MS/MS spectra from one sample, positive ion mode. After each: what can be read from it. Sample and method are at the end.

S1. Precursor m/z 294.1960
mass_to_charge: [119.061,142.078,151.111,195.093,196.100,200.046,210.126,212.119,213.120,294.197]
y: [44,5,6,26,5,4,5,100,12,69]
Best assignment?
[M+H]+ of C19H23N3, probably 2-cyclohexyl-1,3-diphenylguanidine, c1ccc(NC(=NC2CCCCC2)Nc2ccccc2)cc1. RT = 4.4 min.
Peak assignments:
294.197 C19H24N3+ precursor
212.119 C13H14N3+ loss of C6H10
210.126 C15H16N+ loss of C4H8N2
195.093 C13H11N2+ loss of C6H13N
119.061 C7H7N2+
Ranked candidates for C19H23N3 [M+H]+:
2-cyclohexyl-1,3-diphenylguanidine, c1ccc(NC(=NC2CCCCC2)Nc2ccccc2)cc1 0.71
other 0.29

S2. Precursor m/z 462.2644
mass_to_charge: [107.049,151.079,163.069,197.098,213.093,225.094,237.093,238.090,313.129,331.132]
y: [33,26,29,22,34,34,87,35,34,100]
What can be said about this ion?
No formula scored well. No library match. RT = 4.4 min

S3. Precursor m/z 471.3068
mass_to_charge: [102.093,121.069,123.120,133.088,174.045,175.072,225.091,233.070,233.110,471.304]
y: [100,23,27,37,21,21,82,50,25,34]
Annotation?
Tentative composition C24H43N2O7+. A better scan would help confirm this. Some main peaks are unassigned, so the spectrum may be mixed. RT = 4.4 min

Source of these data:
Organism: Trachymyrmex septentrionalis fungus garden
MS platform: maXis
Sample metadata: method: C18 UHPLC, maXis Q-TOF ESI; material: fungus garden; extract: DCM:MeOH 2:1
Title: 20180213 NSF FGA metadata MassIVE
